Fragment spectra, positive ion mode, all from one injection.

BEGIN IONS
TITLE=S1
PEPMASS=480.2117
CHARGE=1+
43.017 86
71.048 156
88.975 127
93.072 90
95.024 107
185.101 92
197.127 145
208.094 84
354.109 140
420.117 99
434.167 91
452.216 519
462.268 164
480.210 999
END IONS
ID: Precursor loses CO to 452.216, C2H6O to 434.167. Fragments with one fitting formula: 43.017 C2H3O+.

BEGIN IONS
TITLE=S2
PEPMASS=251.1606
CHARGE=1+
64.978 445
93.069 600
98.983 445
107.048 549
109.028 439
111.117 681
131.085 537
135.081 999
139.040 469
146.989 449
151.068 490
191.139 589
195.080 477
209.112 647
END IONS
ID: Precursor loses C3H6 to 209.112, C2H4O2 to 191.139. Fragments with one fitting formula: 111.117 C8H15+. Tentative formulas, best first: C10H23N2O5+ (58% of fragment height).

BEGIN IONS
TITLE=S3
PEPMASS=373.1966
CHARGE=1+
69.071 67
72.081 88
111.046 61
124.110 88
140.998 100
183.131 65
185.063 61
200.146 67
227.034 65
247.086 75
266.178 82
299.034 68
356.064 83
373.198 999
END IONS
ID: Fragments with one fitting formula: 72.081 C4H10N+.

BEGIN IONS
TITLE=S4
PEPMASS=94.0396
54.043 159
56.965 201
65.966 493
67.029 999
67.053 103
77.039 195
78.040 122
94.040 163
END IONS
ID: Precursor loses HCN to 67.029. Fragments with one fitting formula: 67.029 C3H3N2+.

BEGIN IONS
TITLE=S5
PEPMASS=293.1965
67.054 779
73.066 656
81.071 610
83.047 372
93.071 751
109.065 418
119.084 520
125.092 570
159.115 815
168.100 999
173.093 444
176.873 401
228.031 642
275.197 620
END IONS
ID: Fragments with one fitting formula: 93.071 C7H9+, 81.071 C6H9+, 73.066 C4H9O+.

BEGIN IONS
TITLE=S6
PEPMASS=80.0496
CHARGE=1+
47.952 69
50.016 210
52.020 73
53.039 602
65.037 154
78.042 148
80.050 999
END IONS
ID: Tentative composition C5H6N+. The call may need more than this one scan.
Peak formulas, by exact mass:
50.016: C4H2+•
53.039: C4H5+ loss of HCN
80.050: precursor

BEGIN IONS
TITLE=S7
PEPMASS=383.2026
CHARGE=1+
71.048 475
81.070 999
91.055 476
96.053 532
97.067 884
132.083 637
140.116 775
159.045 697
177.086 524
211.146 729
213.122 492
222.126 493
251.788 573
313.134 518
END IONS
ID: Fragments with one fitting formula: 91.055 C7H7+, 81.070 C6H9+.

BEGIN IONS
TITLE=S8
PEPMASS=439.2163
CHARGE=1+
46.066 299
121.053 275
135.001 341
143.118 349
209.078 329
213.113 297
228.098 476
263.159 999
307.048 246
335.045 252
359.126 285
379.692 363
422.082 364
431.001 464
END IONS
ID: Fragments with one fitting formula: 46.066 C2H8N+.

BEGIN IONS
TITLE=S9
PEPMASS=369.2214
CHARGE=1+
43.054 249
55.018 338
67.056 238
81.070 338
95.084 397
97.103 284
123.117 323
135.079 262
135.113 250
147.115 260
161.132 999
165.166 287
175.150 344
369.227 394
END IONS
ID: Fragments with one fitting formula: 161.132 C12H17+, 123.117 C9H15+, 81.070 C6H9+, 55.018 C3H3O+, 43.054 C3H7+.

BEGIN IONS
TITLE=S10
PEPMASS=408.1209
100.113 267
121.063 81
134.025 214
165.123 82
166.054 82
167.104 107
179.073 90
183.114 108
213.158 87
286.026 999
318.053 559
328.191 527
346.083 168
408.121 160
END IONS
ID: Likely formula C20H22ClNO6 ([M+H]+, ion C20H23ClNO6+).
Possible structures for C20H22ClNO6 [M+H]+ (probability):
CCOC(=O)c1c(COCCO)nc(C)c(C(=O)OC)c1-c1ccccc1Cl 32%
something else 68%
Peak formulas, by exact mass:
100.113: C6H14N+
286.026: C12H11ClO6+•
318.053: C16H13ClNO4+ loss of C4H10O2
346.083: C18H17ClNO4+ loss of C2H6O2
408.121: precursor

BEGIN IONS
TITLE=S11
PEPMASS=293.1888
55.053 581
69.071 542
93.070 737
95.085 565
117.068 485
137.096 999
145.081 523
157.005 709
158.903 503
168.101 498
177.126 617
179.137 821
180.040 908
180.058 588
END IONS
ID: Fragments with one fitting formula: 93.070 C7H9+, 55.053 C4H7+.

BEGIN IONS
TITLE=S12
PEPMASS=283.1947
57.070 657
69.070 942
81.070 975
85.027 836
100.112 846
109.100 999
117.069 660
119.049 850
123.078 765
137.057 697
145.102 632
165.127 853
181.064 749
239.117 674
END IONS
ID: Fragments with one fitting formula: 100.112 C6H14N+, 81.070 C6H9+, 69.070 C5H9+, 57.070 C4H9+.

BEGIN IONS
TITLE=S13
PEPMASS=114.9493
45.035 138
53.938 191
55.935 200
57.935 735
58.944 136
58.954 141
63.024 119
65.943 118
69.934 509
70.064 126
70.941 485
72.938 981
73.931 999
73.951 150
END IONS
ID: Reads as inorganic or metal-containing ion.

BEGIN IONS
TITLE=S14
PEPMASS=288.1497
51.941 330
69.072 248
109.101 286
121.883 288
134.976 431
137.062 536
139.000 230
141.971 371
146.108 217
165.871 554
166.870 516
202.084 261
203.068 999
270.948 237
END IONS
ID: Fragments with one fitting formula: 109.101 C8H13+.

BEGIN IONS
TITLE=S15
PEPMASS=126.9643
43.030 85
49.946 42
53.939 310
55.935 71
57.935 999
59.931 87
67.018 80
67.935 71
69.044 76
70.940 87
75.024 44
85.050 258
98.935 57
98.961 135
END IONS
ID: Reads as inorganic or metal-containing ion.

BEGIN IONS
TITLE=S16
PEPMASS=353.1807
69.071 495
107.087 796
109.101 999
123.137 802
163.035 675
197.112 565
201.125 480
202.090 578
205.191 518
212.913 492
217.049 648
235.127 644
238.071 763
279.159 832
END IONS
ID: Fragments with one fitting formula: 109.101 C8H13+, 107.087 C8H11+, 69.071 C5H9+.

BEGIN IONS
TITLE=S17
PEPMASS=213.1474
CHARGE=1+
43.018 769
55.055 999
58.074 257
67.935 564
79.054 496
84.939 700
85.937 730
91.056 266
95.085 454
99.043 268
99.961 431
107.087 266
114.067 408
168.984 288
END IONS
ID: Fragments with one fitting formula: 79.054 C6H7+, 55.055 C4H7+, 43.018 C2H3O+.

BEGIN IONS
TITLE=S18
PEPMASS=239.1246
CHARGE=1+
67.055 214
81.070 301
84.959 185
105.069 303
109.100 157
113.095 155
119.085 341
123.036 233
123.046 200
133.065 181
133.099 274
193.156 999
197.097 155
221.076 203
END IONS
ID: Fragments with one fitting formula: 81.070 C6H9+, 67.055 C5H7+.

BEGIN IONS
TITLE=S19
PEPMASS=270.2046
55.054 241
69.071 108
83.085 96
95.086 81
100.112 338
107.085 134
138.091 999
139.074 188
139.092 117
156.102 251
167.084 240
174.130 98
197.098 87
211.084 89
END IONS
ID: Fragments with one fitting formula: 107.085 C8H11+, 100.112 C6H14N+, 95.086 C7H11+, 83.085 C6H11+, 69.071 C5H9+, 55.054 C4H7+. Tentative formulas, best first: C15H28NO3+ (54% of fragment height).

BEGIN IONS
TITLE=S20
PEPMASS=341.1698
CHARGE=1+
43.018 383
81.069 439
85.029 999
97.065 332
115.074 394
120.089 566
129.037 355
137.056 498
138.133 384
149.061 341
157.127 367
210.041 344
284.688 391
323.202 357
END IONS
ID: Fragments with one fitting formula: 85.029 C4H5O2+, 81.069 C6H9+, 43.018 C2H3O+.

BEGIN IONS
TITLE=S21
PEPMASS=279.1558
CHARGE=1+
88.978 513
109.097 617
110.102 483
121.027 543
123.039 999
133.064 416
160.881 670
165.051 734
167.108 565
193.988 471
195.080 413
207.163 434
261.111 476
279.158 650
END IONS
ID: No confident match or formula.

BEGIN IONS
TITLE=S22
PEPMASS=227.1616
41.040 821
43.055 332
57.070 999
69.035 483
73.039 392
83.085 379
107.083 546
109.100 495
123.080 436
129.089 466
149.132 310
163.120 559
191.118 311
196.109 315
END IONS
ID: Fragments with one fitting formula: 83.085 C6H11+, 57.070 C4H9+, 43.055 C3H7+.

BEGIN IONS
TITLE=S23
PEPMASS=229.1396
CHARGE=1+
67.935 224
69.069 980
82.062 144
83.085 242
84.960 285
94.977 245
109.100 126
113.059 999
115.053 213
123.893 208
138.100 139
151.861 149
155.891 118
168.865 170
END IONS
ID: Unknown.

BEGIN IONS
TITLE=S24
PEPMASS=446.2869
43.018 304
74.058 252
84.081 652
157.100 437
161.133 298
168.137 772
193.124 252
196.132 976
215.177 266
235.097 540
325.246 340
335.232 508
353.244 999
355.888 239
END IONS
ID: Fragments with one fitting formula: 161.133 C12H17+, 157.100 C12H13+, 84.081 C5H10N+, 43.018 C2H3O+.

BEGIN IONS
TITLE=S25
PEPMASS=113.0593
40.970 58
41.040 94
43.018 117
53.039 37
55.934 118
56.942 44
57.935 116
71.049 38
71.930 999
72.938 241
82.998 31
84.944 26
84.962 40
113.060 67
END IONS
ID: Fragments with one fitting formula: 43.018 C2H3O+, 41.040 C3H5+.

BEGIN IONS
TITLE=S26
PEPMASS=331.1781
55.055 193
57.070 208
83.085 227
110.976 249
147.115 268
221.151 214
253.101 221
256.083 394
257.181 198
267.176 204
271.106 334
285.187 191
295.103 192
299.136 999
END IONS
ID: Fragments with one fitting formula: 83.085 C6H11+, 57.070 C4H9+, 55.055 C4H7+.

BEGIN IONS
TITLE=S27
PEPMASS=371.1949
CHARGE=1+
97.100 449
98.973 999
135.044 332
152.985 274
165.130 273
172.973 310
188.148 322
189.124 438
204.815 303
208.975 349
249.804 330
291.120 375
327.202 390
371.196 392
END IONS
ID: Fragments with one fitting formula: 97.100 C7H13+.

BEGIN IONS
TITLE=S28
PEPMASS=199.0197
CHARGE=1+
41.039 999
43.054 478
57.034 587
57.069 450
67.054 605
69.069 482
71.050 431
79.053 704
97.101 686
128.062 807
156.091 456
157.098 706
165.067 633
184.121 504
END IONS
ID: Fragments with one fitting formula: 43.054 C3H7+, 41.039 C3H5+.

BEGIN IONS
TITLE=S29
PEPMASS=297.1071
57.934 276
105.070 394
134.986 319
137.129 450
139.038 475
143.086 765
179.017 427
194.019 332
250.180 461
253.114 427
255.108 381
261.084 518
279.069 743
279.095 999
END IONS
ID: Precursor loses H2O to 279.095, 2 H2O to 261.084. Fragments with one fitting formula: 143.086 C11H11+, 105.070 C8H9+. Tentative formulas, best first: C11H18N2NaO6+ (65% of fragment height).

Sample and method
Source: Homo sapiens
Acquired on: 6545 Q-TOF LC/MS
Study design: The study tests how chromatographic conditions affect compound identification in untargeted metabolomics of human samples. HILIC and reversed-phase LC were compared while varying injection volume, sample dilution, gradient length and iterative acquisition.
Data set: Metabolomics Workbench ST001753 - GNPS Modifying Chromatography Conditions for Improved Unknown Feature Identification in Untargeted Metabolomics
Tags: GNPS
